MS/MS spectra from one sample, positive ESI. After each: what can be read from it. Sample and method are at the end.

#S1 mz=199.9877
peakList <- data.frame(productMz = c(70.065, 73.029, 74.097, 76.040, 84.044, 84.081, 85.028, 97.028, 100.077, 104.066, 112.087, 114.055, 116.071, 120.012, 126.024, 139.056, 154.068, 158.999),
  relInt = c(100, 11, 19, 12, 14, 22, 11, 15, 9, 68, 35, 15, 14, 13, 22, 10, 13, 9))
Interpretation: Small ions: 76.040 C2H6NO2+. No formula scored well. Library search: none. Observed at 17 s.

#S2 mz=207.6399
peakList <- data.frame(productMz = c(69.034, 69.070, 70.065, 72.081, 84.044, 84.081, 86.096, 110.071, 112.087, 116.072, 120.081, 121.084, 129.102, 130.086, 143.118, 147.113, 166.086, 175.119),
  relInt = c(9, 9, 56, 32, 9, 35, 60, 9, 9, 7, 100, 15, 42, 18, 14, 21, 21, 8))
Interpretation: No formula scored well. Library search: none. Observed at 35 s.

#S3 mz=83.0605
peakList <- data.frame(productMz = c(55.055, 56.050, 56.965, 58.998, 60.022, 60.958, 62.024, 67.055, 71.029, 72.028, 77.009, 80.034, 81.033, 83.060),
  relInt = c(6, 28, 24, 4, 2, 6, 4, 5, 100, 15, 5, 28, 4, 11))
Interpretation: Ion formula probably C4H7N2+. This scan alone may not settle the call. Some main peaks are unassigned, so the spectrum may be mixed. Observed at 63 s.

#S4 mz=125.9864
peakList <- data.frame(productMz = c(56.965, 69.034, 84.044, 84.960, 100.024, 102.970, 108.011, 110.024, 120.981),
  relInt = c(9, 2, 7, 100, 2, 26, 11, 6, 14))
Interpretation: Reads as calcium adduct ion (CaC3H4NO2+). (p = 0.65). Observed at 42 s.

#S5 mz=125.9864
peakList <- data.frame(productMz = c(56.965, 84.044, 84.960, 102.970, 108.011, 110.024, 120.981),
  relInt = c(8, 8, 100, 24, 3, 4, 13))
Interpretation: Reads as calcium adduct ion (CaC3H4NO2+). (p = 0.65). Observed at 52 s.

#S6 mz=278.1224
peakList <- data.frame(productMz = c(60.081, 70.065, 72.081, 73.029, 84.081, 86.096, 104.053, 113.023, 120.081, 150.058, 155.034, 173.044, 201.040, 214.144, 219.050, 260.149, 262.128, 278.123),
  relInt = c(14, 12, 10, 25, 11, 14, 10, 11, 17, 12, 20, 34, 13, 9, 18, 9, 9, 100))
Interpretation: Ion formula probably C11H20NO7+. (p = 0.53). Observed at 31 s.
Annotated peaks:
- 60.081 C3H10N+
- 70.065 C4H8N+
- 72.081 C4H10N+
- 73.029 C3H5O2+
- 84.081 C5H10N+
- 86.096 C5H12N+
- 113.023 C5H5O3+
- 120.081 C8H10N+
- 173.044 C7H9O5+
- 201.040 C8H9O6+
- 219.050 C8H11O7+
- 278.123 C11H20NO7+ (precursor)
Structure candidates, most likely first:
- C[N+](C)(C)CCOC(=O)CC(O)(CC(=O)O)C(=O)O as [M]+ (0.30)
- C[N+](C)(C)CCOC(=O)C(O)(CC(=O)O)CC(=O)O as [M+H]+ (0.04)
- C[N+](C)(C)CCOC(=O)CC(C(=O)O)C(O)C(=O)O as [M]+ (0.04)
- C[N+](C)(C)CCOC(=O)C(O)C(CC(=O)O)C(=O)O as [M]+ (0.03)
- other (0.59)

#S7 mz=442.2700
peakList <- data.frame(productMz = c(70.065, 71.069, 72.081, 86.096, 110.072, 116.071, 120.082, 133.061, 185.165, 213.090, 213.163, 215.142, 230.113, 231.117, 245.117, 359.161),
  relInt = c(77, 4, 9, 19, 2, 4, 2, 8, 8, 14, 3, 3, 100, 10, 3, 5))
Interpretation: Ion formula probably C25H36N3O4+. This spectrum alone may not be enough to confirm it. (p = 0.75). Observed at 47 s.
Annotated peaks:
- 70.065 C4H8N+
- 72.081 C4H10N+
- 86.096 C5H12N+
- 116.071 C5H10NO2+
- 133.061 C4H9N2O3+
- 185.165 C10H21N2O+
- 213.090 C14H13O2+
- 230.113 C9H16N3O4+
Structure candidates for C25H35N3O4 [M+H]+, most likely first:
- O=C(CCc1ccccc1O)NCCCCNCCCNC(=O)CCc1ccccc1O (in silico) (0.10)
- other (0.90)

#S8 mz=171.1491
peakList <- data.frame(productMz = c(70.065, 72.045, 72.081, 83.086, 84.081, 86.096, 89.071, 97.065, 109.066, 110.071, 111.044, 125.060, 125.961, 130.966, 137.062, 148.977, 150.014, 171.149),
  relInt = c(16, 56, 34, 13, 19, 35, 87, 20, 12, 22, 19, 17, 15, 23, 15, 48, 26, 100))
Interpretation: C9H19N2O+; most likely C9H18N2O as [M+H]+. No structure assigned. (p = 0.79). Observed at 61 s.
Annotated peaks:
- 70.065 C4H8N+
- 72.045 C3H6NO+
- 72.081 C4H10N+
- 83.086 C6H11+
- 84.081 C5H10N+
- 86.096 C5H12N+
- 89.071 C3H9N2O+
- 97.065 C6H9O+
- 171.149 C9H19N2O+ (precursor)

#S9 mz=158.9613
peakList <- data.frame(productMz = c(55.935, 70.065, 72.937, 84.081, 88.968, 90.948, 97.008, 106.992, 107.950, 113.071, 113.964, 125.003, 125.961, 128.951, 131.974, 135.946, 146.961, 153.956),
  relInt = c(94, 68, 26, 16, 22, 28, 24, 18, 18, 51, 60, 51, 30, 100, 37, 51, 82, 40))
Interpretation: Likely inorganic or metal-containing ion. (p = 0.80). Observed at 49 s.

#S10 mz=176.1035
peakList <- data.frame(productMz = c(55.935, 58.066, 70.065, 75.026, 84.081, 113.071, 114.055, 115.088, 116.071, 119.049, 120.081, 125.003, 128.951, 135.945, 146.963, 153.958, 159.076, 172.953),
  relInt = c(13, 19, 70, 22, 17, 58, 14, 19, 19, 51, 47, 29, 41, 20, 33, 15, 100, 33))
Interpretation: C6H14N3O3+; most likely C6H13N3O3 as [M+H]+. No structure assigned. Observed at 58 s.

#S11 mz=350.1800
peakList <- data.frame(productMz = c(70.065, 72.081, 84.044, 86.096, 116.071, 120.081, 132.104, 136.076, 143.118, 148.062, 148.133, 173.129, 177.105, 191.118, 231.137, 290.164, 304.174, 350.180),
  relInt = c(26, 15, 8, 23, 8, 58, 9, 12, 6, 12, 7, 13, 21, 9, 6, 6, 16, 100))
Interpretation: Ion formula probably C15H28NO8+. This scan alone may not settle the call. (p = 0.69). Observed at 59 s.
Annotated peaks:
- 70.065 C4H8N+
- 72.081 C4H10N+
- 84.044 C4H6NO+
- 86.096 C5H12N+
- 116.071 C5H10NO2+
- 120.081 C8H10N+
- 136.076 C8H10NO+
- 148.133 C7H18NO2+
- 304.174 C14H26NO6+
- 350.180 C15H28NO8+ (precursor)

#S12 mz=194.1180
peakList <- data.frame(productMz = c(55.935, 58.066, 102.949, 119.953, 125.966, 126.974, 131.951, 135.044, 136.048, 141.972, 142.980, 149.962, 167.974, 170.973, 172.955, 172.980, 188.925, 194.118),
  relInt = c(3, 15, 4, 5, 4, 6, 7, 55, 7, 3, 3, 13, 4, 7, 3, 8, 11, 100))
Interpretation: C11H16NO2+; most likely C11H15NO2 as [M+H]+. No structure assigned. (p = 0.84). Observed at 5 s.
Annotated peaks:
- 58.066 C3H8N+
- 135.044 C8H7O2+
- 194.118 C11H16NO2+ (precursor)

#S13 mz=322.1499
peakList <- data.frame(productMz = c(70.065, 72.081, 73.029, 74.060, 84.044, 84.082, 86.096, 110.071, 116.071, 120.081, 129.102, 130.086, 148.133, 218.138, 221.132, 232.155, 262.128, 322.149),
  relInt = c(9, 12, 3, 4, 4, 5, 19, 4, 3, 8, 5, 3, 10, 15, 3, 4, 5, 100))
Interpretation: C13H24NO8+; most likely C13H24NO8 as [M]+. No structure assigned. (p = 0.81). Observed at 41 s.
Annotated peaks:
- 70.065 C4H8N+
- 72.081 C4H10N+
- 73.029 C3H5O2+
- 74.060 C3H8NO+
- 84.044 C4H6NO+
- 84.082 C5H10N+
- 86.096 C5H12N+
- 116.071 C5H10NO2+
- 120.081 C8H10N+
- 130.086 C6H12NO2+
- 148.133 C7H18NO2+
- 218.138 C10H20NO4+
- 232.155 C11H22NO4+
- 262.128 C11H20NO6+
- 322.149 C13H24NO8+ (precursor)
Structure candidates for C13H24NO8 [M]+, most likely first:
- C[N+](C)(C)CCOCCOC(=O)CC(O)(CC(=O)O)C(=O)O (in silico) (0.15)
- other (0.85)

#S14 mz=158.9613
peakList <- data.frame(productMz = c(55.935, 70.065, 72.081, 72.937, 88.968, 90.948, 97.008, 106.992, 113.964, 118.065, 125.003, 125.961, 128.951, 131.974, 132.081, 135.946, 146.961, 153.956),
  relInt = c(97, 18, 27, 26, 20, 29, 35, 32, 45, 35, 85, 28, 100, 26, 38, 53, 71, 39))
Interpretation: Likely inorganic or metal-containing ion. (p = 0.80). Observed at 60 s.

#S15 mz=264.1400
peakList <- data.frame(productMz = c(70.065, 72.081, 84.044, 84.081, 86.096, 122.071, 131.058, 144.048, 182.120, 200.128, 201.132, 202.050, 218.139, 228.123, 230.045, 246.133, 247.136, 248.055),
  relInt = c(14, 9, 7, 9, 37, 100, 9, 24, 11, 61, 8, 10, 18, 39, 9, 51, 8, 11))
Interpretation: Small ions: 86.096 C5H12N+, 84.081 C5H10N+, 84.044 C4H6NO+, 72.081 C4H10N+, 70.065 C4H8N+. Possible markers: 86.096 (leucine or isoleucine immonium). No formula scored well. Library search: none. Observed at 46 s.

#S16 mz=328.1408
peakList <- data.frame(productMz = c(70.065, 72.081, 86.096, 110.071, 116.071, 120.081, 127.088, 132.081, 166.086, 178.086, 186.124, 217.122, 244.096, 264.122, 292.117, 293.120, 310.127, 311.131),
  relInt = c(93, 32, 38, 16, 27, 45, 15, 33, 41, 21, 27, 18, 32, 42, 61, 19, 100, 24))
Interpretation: Ion formula probably C15H22NO7+. (p = 0.56). Observed at 45 s.
Annotated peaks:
- 70.065 C4H8N+
- 72.081 C4H10N+
- 86.096 C5H12N+
- 116.071 C5H10NO2+
- 120.081 C8H10N+
- 132.081 C9H10N+
- 166.086 C9H12NO2+
- 178.086 C10H12NO2+
- 217.122 C14H17O2+
- 244.096 C14H14NO3+
- 264.122 C14H18NO4+
- 292.117 C15H18NO5+
- 310.127 C15H20NO6+

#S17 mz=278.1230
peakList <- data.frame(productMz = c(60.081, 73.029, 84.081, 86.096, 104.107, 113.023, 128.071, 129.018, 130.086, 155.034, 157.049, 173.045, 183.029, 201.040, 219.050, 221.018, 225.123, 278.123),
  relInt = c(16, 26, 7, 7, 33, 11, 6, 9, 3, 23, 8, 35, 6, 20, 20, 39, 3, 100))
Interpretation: Ion formula probably C11H20NO7+. (p = 0.88). Observed at 19 s.
Annotated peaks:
- 60.081 C3H10N+
- 73.029 C3H5O2+
- 84.081 C5H10N+
- 86.096 C5H12N+
- 104.107 C5H14NO+
- 113.023 C5H5O3+
- 128.071 C6H10NO2+
- 129.018 C5H5O4+
- 130.086 C6H12NO2+
- 157.049 C7H9O4+
- 173.045 C7H9O5+
- 183.029 C8H7O5+
- 201.040 C8H9O6+
- 219.050 C8H11O7+
- 278.123 C11H20NO7+ (precursor)
Structure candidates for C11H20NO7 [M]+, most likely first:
- C[N+](C)(C)CCOC(=O)CC(O)(CC(=O)O)C(=O)O (0.30)
- C[N+](C)(C)CCOC(=O)C(O)(CC(=O)O)CC(=O)O (0.11)
- C[N+](C)(C)CCOC(=O)CC(C(=O)O)C(O)C(=O)O (0.11)
- C[N+](C)(C)CCOC(=O)C(O)C(CC(=O)O)C(=O)O (0.07)
- other (0.41)

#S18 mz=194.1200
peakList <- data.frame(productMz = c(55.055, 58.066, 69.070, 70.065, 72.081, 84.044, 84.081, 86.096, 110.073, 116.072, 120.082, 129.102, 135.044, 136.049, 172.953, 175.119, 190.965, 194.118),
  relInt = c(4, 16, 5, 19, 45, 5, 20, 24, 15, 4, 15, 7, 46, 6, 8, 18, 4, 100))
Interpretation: Small ions: 86.096 C5H12N+, 72.081 C4H10N+, 58.066 C3H8N+, 55.055 C4H7+. Possible markers: 86.096 (leucine or isoleucine immonium). No formula scored well. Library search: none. Observed at 57 s.

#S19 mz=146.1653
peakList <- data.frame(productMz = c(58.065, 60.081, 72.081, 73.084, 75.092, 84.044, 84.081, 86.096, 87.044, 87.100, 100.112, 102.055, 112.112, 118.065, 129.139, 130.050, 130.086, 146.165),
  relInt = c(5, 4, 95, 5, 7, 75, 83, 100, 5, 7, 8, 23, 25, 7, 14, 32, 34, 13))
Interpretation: Likely spermidine, NCCCCNCCCN (C7H19N3, [M+H]+). Some main peaks are unassigned, so the spectrum may be mixed. Observed at 57 s.

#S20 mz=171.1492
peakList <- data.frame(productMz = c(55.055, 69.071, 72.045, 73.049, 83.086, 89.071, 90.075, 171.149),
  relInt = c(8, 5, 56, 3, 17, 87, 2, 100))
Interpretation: C9H19N2O+; most likely C9H18N2O as [M+H]+. No structure assigned. (p = 0.89). Observed at 3 s.
Annotated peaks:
- 55.055 C4H7+
- 69.071 C5H9+
- 72.045 C3H6NO+
- 83.086 C6H11+
- 89.071 C3H9N2O+
- 171.149 C9H19N2O+ (precursor)
Structure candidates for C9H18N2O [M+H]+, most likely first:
- 3-Cyclohexyl-1,1-dimethylurea, CN(C)C(=O)NC1CCCCC1 (0.14)
- other (0.86)

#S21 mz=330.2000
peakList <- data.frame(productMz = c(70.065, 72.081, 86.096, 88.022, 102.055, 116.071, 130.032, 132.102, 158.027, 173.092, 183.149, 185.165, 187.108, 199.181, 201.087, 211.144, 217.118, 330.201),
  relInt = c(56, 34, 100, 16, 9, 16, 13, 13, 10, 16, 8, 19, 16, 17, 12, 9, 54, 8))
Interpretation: C15H28N3O5+; most likely C15H27N3O5 as [M+H]+. No structure assigned. (p = 0.83). Observed at 64 s.
Annotated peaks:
- 70.065 C4H8N+
- 72.081 C4H10N+
- 86.096 C5H12N+
- 102.055 C4H8NO2+
- 116.071 C5H10NO2+
- 132.102 C6H14NO2+
- 173.092 C7H13N2O3+
- 183.149 C10H19N2O+
- 185.165 C10H21N2O+
- 187.108 C8H15N2O3+
- 199.181 C11H23N2O+
- 201.087 C8H13N2O4+
- 211.144 C11H19N2O2+
- 217.118 C9H17N2O4+
- 330.201 C15H28N3O5+ (precursor)

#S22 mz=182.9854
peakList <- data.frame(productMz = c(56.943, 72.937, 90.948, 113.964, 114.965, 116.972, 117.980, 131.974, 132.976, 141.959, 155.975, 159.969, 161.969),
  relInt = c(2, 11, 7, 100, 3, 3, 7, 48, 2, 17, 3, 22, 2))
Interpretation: Likely inorganic or metal-containing ion. (p = 0.80). Observed at 6 s.

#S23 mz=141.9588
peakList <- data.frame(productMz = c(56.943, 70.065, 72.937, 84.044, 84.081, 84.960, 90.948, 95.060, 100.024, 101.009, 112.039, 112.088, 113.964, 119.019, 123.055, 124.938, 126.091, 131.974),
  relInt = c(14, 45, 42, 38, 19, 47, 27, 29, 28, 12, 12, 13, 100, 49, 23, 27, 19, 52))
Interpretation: Reads as iron adduct ion (FeC3H4NO2+). This scan alone may not settle the call. (p = 0.95). Observed at 18 s.

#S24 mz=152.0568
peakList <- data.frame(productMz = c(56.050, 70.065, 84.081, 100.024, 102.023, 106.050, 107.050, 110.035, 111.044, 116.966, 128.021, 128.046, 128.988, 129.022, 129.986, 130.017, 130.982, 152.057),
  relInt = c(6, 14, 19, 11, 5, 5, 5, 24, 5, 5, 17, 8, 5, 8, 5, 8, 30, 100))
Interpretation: The ion is C5H6N5O+. Observed at 48 s.

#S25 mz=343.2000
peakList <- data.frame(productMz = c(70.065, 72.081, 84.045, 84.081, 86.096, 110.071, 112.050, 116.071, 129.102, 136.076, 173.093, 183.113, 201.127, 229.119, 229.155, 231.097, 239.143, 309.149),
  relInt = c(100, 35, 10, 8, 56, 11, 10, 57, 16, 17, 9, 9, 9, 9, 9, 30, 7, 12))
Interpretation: [M+H]+ of C15H26N4O5; a weak lead is Leu-Asn-Pro, CC(C)CC(N)C(=O)NC(CC(N)=O)C(=O)N1CCCC1C(=O)O or something close to it. (p = 0.51). Observed at 62 s.
Annotated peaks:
- 70.065 C4H8N+
- 72.081 C4H10N+
- 84.045 C4H6NO+
- 84.081 C5H10N+
- 86.096 C5H12N+
- 110.071 C5H8N3+
- 112.050 C4H6N3O+
- 116.071 C5H10NO2+
- 129.102 C6H13N2O+
- 136.076 C8H10NO+
- 173.093 C7H13N2O3+
- 183.113 C9H15N2O2+
- 229.119 C10H17N2O4+
- 229.155 C11H21N2O3+
- 231.097 C9H15N2O5+
Structure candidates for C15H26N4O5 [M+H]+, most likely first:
- Leu-Asn-Pro, CC(C)CC(N)C(=O)NC(CC(N)=O)C(=O)N1CCCC1C(=O)O (0.38)
- Ile-Asn-Pro, CCC(C)C(N)C(=O)NC(CC(N)=O)C(=O)N1CCCC1C(=O)O (0.07)
- other (0.55)

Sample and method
Sample origin: Mus musculus
Acquired on: Q Exactive
Material: feces
Method: RPLC positive mode Q Exactive
Time: age 12.5 weeks
Genotype: Ldlr knockout
Treatment: intermittent hypoxia and hypercapnia
Medium: high-fat diet
Health: obstructive sleep apnea model
Study: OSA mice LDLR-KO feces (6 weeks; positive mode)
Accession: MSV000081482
